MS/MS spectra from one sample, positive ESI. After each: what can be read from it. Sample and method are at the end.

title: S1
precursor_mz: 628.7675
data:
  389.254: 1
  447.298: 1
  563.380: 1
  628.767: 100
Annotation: Reads as inorganic or metal-containing ion. A better scan would help confirm this. Retention time: 10.7 min.

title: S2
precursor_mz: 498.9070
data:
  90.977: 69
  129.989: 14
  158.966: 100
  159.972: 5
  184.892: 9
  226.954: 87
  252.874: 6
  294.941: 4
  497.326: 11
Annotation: Reads as inorganic or metal-containing ion. Retention time: 10.3 min.

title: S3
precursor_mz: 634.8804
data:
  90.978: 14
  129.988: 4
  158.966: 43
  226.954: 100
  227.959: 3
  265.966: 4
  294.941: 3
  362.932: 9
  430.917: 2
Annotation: Reads as inorganic or metal-containing ion. Retention time: 11.2 min.

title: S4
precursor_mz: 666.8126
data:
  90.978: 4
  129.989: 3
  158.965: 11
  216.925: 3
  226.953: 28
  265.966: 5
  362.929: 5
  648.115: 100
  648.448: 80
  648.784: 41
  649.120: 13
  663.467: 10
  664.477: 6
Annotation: Reads as inorganic or metal-containing ion. A better scan would help confirm this. Retention time: 11.1 min.

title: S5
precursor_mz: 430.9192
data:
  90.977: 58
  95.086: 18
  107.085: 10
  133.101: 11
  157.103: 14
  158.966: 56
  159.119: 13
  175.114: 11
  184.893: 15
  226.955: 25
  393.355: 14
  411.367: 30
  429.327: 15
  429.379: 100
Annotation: Likely salt cluster ion: C6O6F9Na4+. Retention time: 9.4 min.

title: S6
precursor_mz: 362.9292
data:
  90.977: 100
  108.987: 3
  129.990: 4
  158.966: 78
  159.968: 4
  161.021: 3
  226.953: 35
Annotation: Reads as inorganic or metal-containing ion. Retention time: 11.2 min.

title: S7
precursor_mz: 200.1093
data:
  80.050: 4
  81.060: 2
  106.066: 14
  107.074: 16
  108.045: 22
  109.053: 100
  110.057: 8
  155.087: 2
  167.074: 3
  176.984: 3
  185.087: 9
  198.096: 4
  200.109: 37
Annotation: By mass alone: 106.066 C7H8N+. Tentative formulas, best first: C10H18NOS+, score 0.43. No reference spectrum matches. Retention time: 5.1 min.

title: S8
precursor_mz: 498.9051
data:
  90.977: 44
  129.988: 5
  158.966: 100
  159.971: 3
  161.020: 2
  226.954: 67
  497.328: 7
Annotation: Likely salt cluster ion: C7H3O10F6Na6+. Retention time: 10.9 min.

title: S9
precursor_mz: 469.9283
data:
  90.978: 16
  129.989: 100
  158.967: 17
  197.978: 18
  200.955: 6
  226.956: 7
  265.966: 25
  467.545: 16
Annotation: Reads as inorganic or metal-containing ion. Retention time: 10.8 min.

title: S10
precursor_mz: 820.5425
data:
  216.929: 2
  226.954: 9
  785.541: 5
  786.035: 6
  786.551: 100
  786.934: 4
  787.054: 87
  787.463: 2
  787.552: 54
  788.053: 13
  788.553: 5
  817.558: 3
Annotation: Tentative composition C44H80NNaO9P+. A better scan would help confirm this. Retention time: 9.6 min.

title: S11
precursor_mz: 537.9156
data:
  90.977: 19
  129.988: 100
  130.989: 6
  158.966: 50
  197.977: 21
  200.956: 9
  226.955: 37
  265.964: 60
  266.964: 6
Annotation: Reads as inorganic or metal-containing ion. Retention time: 11.1 min.

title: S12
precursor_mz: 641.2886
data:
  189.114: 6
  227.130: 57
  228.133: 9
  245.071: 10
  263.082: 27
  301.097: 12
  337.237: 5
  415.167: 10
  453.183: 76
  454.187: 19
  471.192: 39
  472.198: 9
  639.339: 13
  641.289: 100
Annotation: Tentative formulas, best first: C37H41N2O8+, score 0.32. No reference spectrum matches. Retention time: 5.8 min.

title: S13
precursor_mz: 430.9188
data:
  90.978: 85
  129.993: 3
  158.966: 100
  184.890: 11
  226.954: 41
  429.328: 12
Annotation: Reads as inorganic or metal-containing ion. Retention time: 10.1 min.

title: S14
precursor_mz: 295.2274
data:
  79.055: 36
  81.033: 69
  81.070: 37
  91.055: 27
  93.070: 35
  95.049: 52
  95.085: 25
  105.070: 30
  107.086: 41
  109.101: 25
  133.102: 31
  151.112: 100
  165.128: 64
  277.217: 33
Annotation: Probably FA 18:3;O, C18H30O3, as [M+H]+. Retention time: 6.7 min.
Fragment ions: 277.217 C18H29O2+ (H2O lost) | 165.128 C11H17O+ (C7H14O2 lost) | 151.112 C10H15O+ (C8H16O2 lost) | 133.102 C10H13+ (C8H18O3 lost) | 109.101 C8H13+ (C10H18O3 lost) | 107.086 C8H11+ (C10H20O3 lost) | 105.070 C8H9+ (C10H22O3 lost) | 95.085 C7H11+ | 95.049 C6H7O+ | 93.070 C7H9+ | 91.055 C7H7+ | 81.070 C6H9+ | 81.033 C5H5O+ | 79.055 C6H7+

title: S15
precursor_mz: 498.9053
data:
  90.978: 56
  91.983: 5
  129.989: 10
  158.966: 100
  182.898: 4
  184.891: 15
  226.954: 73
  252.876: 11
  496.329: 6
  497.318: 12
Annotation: Reads as inorganic or metal-containing ion. Retention time: 9.7 min.

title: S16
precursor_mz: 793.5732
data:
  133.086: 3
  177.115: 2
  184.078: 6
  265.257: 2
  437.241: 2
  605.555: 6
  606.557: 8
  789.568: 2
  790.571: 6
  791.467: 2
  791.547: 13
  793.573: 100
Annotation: Tentative composition C46H82O8P+. Retention time: 8.6 min.

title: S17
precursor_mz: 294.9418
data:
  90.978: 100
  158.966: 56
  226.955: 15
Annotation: Reads as inorganic or metal-containing ion. Retention time: 10.6 min.

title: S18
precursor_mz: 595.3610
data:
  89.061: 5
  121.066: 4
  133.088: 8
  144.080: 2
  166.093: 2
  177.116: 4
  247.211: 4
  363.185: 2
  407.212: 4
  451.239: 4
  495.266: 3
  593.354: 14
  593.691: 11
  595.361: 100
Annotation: By mass alone: 121.066 C8H9O+, 89.061 C4H9O2+. Often a marker: 89.061 (polyethylene glycol unit); isomers are possible. No formula scored well. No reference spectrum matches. Retention time: 6.8 min.

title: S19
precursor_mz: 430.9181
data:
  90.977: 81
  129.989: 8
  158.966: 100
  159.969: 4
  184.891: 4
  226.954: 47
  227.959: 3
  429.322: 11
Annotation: Likely salt cluster ion: C6H6O12Na7+. Retention time: 10.6 min.

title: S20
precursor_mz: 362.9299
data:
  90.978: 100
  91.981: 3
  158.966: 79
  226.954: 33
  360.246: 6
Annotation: Likely salt cluster ion: C2H9O10SNa6+. Retention time: 10.7 min.

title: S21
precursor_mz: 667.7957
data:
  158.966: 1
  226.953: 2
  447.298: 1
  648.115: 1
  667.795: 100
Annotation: Reads as inorganic or metal-containing ion. Retention time: 11.2 min.

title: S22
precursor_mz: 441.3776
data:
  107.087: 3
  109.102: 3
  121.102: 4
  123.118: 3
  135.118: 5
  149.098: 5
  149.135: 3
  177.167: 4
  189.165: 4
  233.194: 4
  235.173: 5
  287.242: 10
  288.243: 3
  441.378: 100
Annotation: By mass alone: 135.118 C10H15+, 123.118 C9H15+, 121.102 C9H13+, 109.102 C8H13+, 107.087 C8H11+. No formula scored well. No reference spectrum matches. Retention time: 8.9 min.

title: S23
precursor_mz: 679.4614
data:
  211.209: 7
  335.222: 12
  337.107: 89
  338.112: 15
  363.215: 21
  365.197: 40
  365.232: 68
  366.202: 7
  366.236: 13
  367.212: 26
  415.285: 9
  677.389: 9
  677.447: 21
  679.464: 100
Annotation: Tentative composition C33H68NaO12+. This ion alone may not settle the call. Retention time: 5.9 min.

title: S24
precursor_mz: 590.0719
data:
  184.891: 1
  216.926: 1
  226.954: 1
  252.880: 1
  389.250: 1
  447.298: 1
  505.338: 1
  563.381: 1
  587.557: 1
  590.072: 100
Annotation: Reads as inorganic or metal-containing ion. Retention time: 10.2 min.

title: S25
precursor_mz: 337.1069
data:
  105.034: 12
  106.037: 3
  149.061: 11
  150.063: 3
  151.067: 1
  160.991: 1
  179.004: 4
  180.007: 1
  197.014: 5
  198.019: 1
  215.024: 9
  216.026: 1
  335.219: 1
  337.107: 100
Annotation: [M+Na]+ of C18H18O5, probably Diethylene glycol dibenzoate, O=C(OCCOCCOC(=O)c1ccccc1)c1ccccc1. Retention time: 5.9 min.

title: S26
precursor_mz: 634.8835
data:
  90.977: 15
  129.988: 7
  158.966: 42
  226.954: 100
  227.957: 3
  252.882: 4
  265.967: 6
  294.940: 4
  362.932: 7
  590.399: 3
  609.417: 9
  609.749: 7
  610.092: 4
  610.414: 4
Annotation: Reads as inorganic or metal-containing ion. Retention time: 10.3 min.

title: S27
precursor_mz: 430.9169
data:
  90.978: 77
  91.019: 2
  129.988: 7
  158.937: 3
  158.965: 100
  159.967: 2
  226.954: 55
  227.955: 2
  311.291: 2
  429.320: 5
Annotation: Likely salt cluster ion: C6H6O12Na7+. Retention time: 11.2 min.

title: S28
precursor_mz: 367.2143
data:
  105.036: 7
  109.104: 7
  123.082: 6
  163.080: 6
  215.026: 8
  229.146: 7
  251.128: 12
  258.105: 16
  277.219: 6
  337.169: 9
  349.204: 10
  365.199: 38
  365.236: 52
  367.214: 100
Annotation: Neutral losses: H2O to 349.204. By mass alone: 123.082 C8H11O+. No formula scored well. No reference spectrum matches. Retention time: 4.5 min.

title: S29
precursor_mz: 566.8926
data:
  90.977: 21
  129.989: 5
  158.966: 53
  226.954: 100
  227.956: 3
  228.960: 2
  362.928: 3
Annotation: Reads as inorganic or metal-containing ion. Retention time: 11.2 min.

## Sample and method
Organism listed for the study: Mus musculus
Mass spectrometer: impact
Preparation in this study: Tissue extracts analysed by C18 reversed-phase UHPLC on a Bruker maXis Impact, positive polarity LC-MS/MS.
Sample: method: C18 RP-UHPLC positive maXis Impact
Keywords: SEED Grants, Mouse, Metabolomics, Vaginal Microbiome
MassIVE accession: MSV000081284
